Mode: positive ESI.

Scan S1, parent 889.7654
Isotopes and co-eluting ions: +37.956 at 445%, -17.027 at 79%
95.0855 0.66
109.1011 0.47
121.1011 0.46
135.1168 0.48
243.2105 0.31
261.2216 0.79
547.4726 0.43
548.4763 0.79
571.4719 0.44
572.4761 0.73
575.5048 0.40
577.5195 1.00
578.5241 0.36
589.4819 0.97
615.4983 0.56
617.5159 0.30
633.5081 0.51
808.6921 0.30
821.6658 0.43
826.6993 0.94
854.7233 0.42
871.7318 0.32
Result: Tentative composition C55H102NO7+. Class: Glycerolipids. The selected precursor is its M+1 isotope peak. Elutes at 9.6 min. CE 35.

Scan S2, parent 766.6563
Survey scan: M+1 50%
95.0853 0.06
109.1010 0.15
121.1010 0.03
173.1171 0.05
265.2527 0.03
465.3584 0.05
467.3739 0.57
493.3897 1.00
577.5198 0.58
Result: Tentative composition C46H88NO7+. Elutes at 9.6 min. CE 35.
Annotated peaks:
  95.0853 C7H11+
  109.1010 C8H13+
  173.1171 C9H17O3+
  465.3584 C28H49O5+
  467.3739 C28H51O5+
  493.3897 C30H53O5+
  577.5198 C37H69O4+ (C9H19NO3 lost)

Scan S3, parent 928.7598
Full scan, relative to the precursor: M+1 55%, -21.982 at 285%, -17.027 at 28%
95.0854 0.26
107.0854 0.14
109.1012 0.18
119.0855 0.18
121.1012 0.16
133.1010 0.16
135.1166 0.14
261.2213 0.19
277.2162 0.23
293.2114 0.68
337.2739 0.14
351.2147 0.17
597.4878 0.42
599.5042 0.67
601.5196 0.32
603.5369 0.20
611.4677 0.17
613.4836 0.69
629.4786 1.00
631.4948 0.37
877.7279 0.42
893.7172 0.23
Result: Tentative composition C57H102NO8+. Elutes at 9.6 min. CE 35.
Annotated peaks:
  95.0854 C7H11+
  107.0854 C8H11+
  109.1012 C8H13+
  119.0855 C9H11+
  261.2213 C18H29O+
  277.2162 C18H29O2+
  293.2114 C18H29O3+
  337.2739 C21H37O3+
  597.4878 C39H65O4+
  599.5042 C39H67O4+
  601.5196 C39H69O4+
  611.4677 C39H63O5+
  613.4836 C39H65O5+
  629.4786 C39H65O6+
  631.4948 C39H67O6+

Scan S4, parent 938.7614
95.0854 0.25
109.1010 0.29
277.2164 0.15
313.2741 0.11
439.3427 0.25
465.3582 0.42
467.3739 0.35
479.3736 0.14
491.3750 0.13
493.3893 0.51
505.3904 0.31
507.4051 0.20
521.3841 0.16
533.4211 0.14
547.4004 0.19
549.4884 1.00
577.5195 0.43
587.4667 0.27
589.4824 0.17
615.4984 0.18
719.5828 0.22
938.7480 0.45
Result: Small ions: 109.1010 C8H13+, 95.0854 C7H11+. The spectrum may be mixed. Elutes at 9.6 min. CE 35.

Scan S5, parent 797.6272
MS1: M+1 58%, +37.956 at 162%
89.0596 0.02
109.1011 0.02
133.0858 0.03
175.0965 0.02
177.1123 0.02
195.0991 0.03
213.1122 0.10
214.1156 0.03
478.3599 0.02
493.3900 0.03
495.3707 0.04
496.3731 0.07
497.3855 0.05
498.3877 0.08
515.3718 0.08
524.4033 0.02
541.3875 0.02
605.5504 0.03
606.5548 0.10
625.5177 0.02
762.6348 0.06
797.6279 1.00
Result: Tentative composition C48H86NaO7+. Elutes at 9.6 min. CE 35.
Annotated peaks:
  109.1011 C8H13+
  175.0965 C8H15O4+
  195.0991 C9H16NaO3+
  213.1122 C11H17O4+
  493.3900 C30H53O5+
  497.3855 C29H53O6+
  541.3875 C32H54NaO5+
  605.5504 C39H73O4+ (C9H13NaO3 lost)
  797.6279 C48H86NaO7+ precursor

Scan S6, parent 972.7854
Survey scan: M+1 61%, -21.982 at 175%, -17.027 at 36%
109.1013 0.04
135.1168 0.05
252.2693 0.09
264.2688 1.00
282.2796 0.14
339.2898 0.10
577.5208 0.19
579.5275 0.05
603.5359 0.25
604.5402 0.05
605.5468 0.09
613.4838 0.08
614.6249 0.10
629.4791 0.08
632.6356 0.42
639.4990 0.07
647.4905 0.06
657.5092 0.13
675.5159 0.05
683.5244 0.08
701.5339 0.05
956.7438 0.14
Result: Tentative composition C57H107NNaO9+. This ion alone may not settle the call. Elutes at 9.6 min. CE 35.
Annotated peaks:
  109.1013 C8H13+
  252.2693 C17H34N+
  264.2688 C18H34N+
  282.2796 C18H36NO+
  339.2898 C21H39O3+
  577.5208 C37H69O4+
  603.5359 C39H71O4+
  605.5468 C37H74NaO4+
  614.6249 C42H80NO+
  632.6356 C42H82NO2+
  647.4905 C39H67O7+
  675.5159 C39H72NaO7+
  683.5244 C41H72NaO6+
  701.5339 C41H74NaO7+

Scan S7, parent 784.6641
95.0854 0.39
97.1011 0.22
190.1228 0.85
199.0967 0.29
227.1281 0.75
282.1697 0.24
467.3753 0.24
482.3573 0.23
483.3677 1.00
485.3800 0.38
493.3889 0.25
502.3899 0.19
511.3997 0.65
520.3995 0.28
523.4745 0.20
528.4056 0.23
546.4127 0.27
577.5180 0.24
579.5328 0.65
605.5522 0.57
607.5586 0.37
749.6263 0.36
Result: Tentative composition C46H90NO8+. A better scan would help confirm this. Elutes at 9.6 min. CE 35.
Annotated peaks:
  95.0854 C7H11+
  97.1011 C7H13+
  190.1228 C12H16NO+
  199.0967 C10H15O4+
  227.1281 C12H19O4+
  282.1697 C15H24NO4+
  483.3677 C28H51O6+
  511.3997 C30H55O6+
  577.5180 C37H69O4+
  579.5328 C37H71O4+
  605.5522 C39H73O4+ (C7H17NO4 lost)
  749.6263 C46H85O7+ (H2O + NH3 lost)

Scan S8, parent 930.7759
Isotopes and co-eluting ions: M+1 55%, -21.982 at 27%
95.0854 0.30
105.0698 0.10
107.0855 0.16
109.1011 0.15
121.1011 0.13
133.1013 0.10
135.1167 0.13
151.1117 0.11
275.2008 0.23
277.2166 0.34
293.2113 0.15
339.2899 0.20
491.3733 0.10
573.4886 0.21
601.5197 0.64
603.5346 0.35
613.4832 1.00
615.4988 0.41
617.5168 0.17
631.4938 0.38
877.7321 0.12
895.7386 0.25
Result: Tentative composition C57H104NO8+. Elutes at 9.6 min. CE 35.
Annotated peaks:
  95.0854 C7H11+
  105.0698 C8H9+
  107.0855 C8H11+
  109.1011 C8H13+
  151.1117 C10H15O+
  275.2008 C18H27O2+
  277.2166 C18H29O2+
  293.2113 C18H29O3+
  339.2899 C21H39O3+
  491.3733 C30H51O5+
  573.4886 C37H65O4+
  601.5197 C39H69O4+
  603.5346 C39H71O4+
  613.4832 C39H65O5+
  615.4988 C39H67O5+
  631.4938 C39H67O6+
  895.7386 C57H99O7+ (H2O + NH3 lost)

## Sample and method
Organism or sample type: Homo sapiens
Mass spectrometer: Obitrap ID-X Tribrid
Study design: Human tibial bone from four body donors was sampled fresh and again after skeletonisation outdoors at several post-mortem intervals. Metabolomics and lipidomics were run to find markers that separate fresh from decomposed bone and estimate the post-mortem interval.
Decomposition stage: Fresh
Method: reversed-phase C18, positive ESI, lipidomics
Clinical group: deceased body donor
Time: 2-10 days (fresh, pre-placement)
Material: tibial bone
Study: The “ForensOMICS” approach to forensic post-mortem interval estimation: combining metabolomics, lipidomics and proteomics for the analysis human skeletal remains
